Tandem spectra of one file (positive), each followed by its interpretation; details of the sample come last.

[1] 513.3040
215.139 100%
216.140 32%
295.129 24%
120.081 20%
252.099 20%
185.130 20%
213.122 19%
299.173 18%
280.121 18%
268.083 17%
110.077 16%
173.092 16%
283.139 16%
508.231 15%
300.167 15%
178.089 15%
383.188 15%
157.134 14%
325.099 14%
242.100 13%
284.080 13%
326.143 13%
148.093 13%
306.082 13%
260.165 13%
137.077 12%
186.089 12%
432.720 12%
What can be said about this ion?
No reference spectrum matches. No formula scored well. Fragments with one fitting formula: 157.134 C8H17N2O+, 120.081 C8H10N+. Commonly read as 120.081 (phenylalanine immonium), though other structures fit. Eluted at 3.1 min.

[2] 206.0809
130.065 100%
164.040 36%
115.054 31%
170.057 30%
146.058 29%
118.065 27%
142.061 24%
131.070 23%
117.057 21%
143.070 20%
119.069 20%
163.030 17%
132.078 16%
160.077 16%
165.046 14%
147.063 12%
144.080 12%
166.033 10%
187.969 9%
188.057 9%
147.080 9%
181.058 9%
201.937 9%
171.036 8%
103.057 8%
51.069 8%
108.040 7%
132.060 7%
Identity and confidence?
[M+H]+ of C11H11NO3, probably Indolelactic acid, O=C(O)C(O)Cc1c[nH]c2ccccc12. Eluted at 3.6 min.

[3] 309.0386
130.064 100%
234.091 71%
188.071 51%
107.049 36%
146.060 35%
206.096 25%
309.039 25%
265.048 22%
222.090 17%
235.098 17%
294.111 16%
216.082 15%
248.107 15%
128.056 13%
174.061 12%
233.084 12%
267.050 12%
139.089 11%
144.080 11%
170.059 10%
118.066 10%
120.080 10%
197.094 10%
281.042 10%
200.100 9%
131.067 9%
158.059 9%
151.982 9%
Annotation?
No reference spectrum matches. No formula scored well. Neutral losses: CO to 281.042, CO2 to 265.048. Eluted at 3.5 min.

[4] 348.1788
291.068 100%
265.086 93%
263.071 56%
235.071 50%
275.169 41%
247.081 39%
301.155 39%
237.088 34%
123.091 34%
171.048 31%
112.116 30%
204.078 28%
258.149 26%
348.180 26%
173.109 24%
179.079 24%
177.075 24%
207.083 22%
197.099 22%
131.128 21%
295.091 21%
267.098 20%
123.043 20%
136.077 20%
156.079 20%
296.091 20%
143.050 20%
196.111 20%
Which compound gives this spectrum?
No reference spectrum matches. No formula scored well. Fragments with one fitting formula: 131.128 C5H15N4+, 123.091 C7H11N2+. Eluted at 3.5 min.

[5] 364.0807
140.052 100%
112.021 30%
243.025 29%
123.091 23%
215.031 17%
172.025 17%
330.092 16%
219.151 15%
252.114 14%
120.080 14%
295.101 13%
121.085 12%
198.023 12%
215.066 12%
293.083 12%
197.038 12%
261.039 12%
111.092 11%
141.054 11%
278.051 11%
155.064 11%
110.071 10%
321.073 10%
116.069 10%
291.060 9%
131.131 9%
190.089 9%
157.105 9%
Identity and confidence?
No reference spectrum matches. Tentative formulas, best first: C12H18N3O8S+ 0.13. Neutral losses: H2S to 330.092. Fragments with one fitting formula: 121.085 C5H13O3+, 116.069 C5H10NO2+, 111.092 C6H11N2+. Eluted at 3.6 min.

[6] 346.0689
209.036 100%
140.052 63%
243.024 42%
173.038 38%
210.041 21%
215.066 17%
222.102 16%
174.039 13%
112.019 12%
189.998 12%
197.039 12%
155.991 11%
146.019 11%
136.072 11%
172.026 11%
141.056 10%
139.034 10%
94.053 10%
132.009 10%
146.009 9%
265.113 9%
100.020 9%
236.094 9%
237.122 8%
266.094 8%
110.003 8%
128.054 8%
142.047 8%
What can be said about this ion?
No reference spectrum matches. Tentative formulas, best first: C12H16N3O7S+ 0.53. If right, neutral C12H15N3O7S, [M+H]+. Under C12H16N3O7S+: assigned ions: 243.024 C8H7N2O7+, 215.066 C8H11N2O5+, 209.036 C9H9N2O2S+, 189.998 C5H4NO7+, 173.038 C6H9N2O2S+, 172.026 C3H10NO5S+, 146.019 C3H4N3O4+, 146.009 C4H4NO5+, 140.052 C7H10NS+, 139.034 C2H7N2O5+, 136.072 C3H10N3O3+, 100.020 C4H6NS+. Eluted at 3.7 min.

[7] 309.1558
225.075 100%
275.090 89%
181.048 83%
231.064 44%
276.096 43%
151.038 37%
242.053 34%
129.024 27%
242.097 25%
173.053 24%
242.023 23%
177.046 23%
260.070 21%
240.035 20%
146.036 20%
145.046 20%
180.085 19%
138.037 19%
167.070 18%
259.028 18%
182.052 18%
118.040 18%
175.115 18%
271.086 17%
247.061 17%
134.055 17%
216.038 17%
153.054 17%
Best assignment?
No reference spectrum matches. No formula scored well. Fragments with one fitting formula: 173.053 C6H9N2O4+. Eluted at 2.4 min.

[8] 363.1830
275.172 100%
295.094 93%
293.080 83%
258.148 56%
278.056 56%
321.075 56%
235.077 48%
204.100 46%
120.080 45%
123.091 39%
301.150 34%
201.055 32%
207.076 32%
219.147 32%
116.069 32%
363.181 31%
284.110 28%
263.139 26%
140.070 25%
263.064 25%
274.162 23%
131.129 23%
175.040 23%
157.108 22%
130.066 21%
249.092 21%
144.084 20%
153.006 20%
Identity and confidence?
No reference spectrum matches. No formula scored well. Fragments with one fitting formula: 131.129 C5H15N4+, 130.066 C9H8N+, 120.080 C8H10N+, 116.069 C5H10NO2+. Commonly read as 130.066 (indole methylene), 120.080 (phenylalanine immonium), though other structures fit. Eluted at 3.4 min.

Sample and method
The study covers: Homo sapiens, Rattus norvegicus
Mass spectrometer: maXis
Preparation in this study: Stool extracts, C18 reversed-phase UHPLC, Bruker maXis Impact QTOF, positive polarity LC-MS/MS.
Material: stool
Method: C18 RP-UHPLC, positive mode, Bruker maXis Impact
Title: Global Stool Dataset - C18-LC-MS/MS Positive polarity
